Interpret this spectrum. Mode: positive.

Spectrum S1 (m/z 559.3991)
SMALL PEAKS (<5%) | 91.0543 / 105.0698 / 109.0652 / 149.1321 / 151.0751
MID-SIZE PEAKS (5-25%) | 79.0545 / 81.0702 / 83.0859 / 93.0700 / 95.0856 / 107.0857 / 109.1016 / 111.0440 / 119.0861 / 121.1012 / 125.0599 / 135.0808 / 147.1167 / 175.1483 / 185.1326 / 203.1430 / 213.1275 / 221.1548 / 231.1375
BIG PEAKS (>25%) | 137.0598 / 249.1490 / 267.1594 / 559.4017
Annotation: Ranked ion formulas (unconfirmed): C34H55O6+, score 0.81. Under C34H55O6+: fragments: 267.1594 C15H23O4+, 249.1490 C15H21O3+, 231.1375 C15H19O2+, 221.1548 C14H21O2+, 213.1275 C15H17O+, 203.1430 C14H19O+, 185.1326 C14H17+, 175.1483 C13H19+, 151.0751 C9H11O2+, 147.1167 C11H15+, 137.0598 C8H9O2+, 135.0808 C9H11O+, 125.0599 C7H9O2+, 121.1012 C9H13+, 119.0861 C9H11+, 111.0440 C6H7O2+, 109.1016 C8H13+, 109.0652 C7H9O+, 107.0857 C8H11+, 105.0698 C8H9+, 95.0856 C7H11+, 93.0700 C7H9+, 83.0859 C6H11+, 81.0702 C6H9+, 79.0545 C6H7+. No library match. It comes off at 425 s.

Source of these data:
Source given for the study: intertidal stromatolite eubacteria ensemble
Instrument: Q Exactive
Preparation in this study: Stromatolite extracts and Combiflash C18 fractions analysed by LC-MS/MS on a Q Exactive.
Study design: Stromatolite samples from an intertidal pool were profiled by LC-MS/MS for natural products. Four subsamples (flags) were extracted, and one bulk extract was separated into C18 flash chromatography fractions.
Setting: intertidal pool
Study: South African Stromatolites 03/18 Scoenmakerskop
